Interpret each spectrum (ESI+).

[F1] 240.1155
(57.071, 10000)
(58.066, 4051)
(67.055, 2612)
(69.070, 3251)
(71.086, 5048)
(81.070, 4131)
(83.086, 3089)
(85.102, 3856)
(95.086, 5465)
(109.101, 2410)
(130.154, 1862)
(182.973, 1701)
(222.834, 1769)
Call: Ion formula probably C13H19ClNO+. Eluted at 8.9 min.
Peak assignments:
57.071: C4H9+
58.066: C3H8N+
67.055: C5H7+
69.070: C5H9+
71.086: C5H11+
81.070: C6H9+
83.086: C6H11+
85.102: C6H13+
95.086: C7H11+
109.101: C8H13+

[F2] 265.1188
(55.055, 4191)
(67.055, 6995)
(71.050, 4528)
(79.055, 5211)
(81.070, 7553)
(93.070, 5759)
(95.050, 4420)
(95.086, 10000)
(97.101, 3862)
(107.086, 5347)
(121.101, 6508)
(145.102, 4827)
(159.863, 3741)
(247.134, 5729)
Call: Ion C13H17N2O4+, likely [M+H]+ of C13H16N2O4; structure open. A better scan would help confirm this. Eluted at 8.9 min.
Peak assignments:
55.055: C4H7+
67.055: C5H7+
71.050: C4H7O+
79.055: C6H7+
81.070: C6H9+
93.070: C7H9+
95.050: C6H7O+
95.086: C7H11+
97.101: C7H13+
107.086: C8H11+
121.101: C9H13+
145.102: C11H13+

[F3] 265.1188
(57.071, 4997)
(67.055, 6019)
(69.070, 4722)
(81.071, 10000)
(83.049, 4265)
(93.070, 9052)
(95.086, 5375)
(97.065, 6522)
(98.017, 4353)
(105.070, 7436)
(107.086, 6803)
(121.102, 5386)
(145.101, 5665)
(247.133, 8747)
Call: Ion formula probably C13H17N2O4+. A better scan would help confirm this. Eluted at 8.9 min.
Peak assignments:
57.071: C4H9+
67.055: C5H7+
69.070: C5H9+
81.071: C6H9+
83.049: C5H7O+
93.070: C7H9+
95.086: C7H11+
97.065: C6H9O+
105.070: C8H9+
107.086: C8H11+
121.102: C9H13+
145.101: C11H13+

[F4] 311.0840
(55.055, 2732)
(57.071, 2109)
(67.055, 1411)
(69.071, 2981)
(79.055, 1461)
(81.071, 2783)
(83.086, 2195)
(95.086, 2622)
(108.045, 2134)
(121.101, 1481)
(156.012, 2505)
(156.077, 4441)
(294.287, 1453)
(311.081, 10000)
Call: Small ions: 108.045 C6H6NO+, 95.086 C7H11+. Eluted at 8.9 min.

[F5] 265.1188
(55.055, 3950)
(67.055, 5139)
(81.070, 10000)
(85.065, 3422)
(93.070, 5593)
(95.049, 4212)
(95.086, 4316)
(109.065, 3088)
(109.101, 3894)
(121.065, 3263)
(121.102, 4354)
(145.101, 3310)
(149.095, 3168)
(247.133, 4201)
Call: Ion C13H17N2O4+, likely [M+H]+ of C13H16N2O4; structure open. Eluted at 8.9 min.
Peak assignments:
55.055: C4H7+
67.055: C5H7+
81.070: C6H9+
85.065: C5H9O+
93.070: C7H9+
95.049: C6H7O+
95.086: C7H11+
109.065: C7H9O+
109.101: C8H13+
121.065: C8H9O+
121.102: C9H13+
145.101: C11H13+
149.095: C10H13O+

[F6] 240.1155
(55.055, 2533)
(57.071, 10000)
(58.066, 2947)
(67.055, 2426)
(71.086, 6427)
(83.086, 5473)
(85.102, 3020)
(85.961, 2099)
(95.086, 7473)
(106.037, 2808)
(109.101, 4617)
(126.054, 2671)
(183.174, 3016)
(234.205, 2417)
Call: Ion formula probably C13H19ClNO+. Eluted at 8.9 min.
Peak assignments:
55.055: C4H7+
57.071: C4H9+
58.066: C3H8N+
67.055: C5H7+
71.086: C5H11+
83.086: C6H11+
85.102: C6H13+
95.086: C7H11+
109.101: C8H13+

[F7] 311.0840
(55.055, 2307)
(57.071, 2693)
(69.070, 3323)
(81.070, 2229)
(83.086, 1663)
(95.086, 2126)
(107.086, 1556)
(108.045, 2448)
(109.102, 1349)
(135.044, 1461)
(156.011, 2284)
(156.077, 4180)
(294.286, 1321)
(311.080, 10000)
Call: Small ions: 109.102 C8H13+, 108.045 C6H6NO+, 107.086 C8H11+, 95.086 C7H11+, 81.070 C6H9+. Eluted at 8.9 min.

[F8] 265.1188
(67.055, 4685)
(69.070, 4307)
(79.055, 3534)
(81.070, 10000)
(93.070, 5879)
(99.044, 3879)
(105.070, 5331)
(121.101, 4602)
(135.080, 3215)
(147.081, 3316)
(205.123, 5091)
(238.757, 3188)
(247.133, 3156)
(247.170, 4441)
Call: Ion formula probably C13H17N2O4+. Eluted at 9.0 min.
Peak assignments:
67.055: C5H7+
69.070: C5H9+
79.055: C6H7+
81.070: C6H9+
93.070: C7H9+
99.044: C5H7O2+
105.070: C8H9+
121.101: C9H13+
135.080: C9H11O+
147.081: C10H11O+

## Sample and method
Source given for the study: chemicals
Mass spectrometer: Q Exactive Plus
Preparation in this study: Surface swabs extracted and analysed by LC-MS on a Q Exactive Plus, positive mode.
Setting: water fountain
Material: surface swab
Method: positive mode, Q Exactive Plus
Study: 06242021-swab-project- -run-by
